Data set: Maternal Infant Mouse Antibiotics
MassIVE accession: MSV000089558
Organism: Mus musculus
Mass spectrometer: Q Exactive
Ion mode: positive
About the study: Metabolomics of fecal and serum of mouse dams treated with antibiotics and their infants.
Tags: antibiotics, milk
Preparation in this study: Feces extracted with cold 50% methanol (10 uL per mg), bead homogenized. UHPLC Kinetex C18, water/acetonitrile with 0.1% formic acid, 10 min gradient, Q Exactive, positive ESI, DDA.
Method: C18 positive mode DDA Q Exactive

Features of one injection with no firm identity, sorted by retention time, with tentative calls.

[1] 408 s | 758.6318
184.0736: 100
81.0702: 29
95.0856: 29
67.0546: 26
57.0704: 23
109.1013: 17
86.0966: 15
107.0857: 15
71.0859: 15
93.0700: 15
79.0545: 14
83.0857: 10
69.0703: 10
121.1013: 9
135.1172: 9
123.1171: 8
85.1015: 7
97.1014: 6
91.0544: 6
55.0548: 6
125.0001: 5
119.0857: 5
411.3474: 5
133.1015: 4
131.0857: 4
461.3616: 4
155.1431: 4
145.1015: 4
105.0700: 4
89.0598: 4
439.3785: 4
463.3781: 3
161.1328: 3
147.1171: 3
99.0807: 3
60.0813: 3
Low-mass fragments fit 95.0856 C7H11+, 81.0702 C6H9+, 67.0546 C5H7+.

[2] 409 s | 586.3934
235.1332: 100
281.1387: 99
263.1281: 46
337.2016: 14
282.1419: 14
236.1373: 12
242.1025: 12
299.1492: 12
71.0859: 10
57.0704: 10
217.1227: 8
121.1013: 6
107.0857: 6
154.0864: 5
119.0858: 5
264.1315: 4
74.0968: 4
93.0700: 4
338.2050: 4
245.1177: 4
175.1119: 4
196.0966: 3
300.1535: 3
Low-mass fragments fit 121.1013 C9H13+, 71.0859 C5H11+, 57.0704 C4H9+.

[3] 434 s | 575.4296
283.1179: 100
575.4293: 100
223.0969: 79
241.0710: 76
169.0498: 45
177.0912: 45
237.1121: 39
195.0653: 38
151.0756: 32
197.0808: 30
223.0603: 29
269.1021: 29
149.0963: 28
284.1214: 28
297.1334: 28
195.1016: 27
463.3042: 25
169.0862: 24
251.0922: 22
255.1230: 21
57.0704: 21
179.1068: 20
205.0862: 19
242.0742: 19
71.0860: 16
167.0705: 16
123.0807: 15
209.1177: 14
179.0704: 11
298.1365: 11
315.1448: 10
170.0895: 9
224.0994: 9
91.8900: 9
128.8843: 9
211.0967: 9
Ion formula probably C33H60NaO6+. Another ion of the same compound would help confirm this.

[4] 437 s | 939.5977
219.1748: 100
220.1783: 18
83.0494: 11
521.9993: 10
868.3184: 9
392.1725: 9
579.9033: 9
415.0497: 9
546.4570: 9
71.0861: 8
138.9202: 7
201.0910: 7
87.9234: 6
[M+Na]+ of C56H84O10; best candidate, uncertain: CC(C)(C)c1cc(CCC(=O)OCC(CO)(COC(=O)CCc2cc(C(C)(C)C)c(O)c(C(C)(C)C)c2)COC(=O)CCc2cc(C(C)(C)C)c(O)c(C(C)(C)C)c2)cc(C(C)(C)C)c1O. Another ion of the same compound would help confirm this.

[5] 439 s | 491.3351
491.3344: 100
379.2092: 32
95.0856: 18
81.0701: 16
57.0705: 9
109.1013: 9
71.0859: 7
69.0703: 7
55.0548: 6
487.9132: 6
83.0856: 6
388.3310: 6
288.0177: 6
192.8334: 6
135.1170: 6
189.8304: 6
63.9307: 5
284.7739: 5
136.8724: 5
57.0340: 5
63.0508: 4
C27H48NaO6+; most likely C27H48O6 as [M+Na]+. No structure assigned. Another ion of the same compound would help confirm this.

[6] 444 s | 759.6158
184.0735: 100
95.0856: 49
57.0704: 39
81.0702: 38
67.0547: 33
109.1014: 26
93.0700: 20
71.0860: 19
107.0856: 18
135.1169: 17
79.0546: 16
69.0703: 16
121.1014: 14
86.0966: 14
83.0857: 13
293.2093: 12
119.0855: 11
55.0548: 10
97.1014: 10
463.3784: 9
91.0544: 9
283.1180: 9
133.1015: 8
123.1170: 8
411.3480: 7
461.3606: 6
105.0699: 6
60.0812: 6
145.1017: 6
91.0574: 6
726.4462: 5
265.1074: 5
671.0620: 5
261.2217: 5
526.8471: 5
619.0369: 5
Low-mass fragments fit 95.0856 C7H11+, 81.0702 C6H9+, 57.0704 C4H9+.

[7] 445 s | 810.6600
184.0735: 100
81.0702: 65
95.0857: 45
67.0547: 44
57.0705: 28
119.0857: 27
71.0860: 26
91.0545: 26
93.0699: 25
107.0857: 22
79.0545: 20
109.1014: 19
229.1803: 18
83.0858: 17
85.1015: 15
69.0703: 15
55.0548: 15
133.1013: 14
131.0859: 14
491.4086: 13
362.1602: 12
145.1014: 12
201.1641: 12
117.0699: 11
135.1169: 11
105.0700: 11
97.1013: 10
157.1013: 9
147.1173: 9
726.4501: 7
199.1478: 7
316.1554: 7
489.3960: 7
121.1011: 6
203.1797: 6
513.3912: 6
Low-mass fragments fit 95.0857 C7H11+, 81.0702 C6H9+, 67.0547 C5H7+.

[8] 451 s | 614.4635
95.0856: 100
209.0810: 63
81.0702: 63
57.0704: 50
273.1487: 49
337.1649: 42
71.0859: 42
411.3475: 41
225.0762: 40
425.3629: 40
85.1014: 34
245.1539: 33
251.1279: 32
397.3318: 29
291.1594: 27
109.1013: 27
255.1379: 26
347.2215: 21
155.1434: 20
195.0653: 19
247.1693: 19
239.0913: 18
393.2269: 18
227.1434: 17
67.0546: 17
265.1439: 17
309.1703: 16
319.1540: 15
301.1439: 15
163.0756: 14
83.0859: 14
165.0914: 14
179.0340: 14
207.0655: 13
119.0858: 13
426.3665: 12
Low-mass fragments fit 95.0856 C7H11+, 81.0702 C6H9+, 57.0704 C4H9+.

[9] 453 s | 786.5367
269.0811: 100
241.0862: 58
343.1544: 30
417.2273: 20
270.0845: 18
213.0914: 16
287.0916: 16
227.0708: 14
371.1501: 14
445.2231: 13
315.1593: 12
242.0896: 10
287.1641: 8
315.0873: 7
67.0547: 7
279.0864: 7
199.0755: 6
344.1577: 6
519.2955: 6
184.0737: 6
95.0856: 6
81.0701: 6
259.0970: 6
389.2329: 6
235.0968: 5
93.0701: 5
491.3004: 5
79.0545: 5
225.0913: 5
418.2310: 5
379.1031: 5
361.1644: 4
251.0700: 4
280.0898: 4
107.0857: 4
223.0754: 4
Low-mass fragments fit 95.0856 C7H11+, 81.0701 C6H9+, 67.0547 C5H7+.

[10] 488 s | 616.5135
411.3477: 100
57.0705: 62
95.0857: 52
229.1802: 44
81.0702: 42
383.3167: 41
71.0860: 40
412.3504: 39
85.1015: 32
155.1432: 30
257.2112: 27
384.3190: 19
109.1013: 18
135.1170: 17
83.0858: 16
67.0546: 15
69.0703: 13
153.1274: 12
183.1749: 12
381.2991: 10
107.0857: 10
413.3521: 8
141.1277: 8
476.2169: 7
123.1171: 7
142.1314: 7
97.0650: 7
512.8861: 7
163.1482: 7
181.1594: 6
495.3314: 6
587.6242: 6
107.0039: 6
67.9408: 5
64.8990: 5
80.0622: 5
Peaks explained: 411.3477 C25H47O4+, 95.0857 C7H11+, 57.0705 C4H9+. Ion formula probably C35H70NO7+.
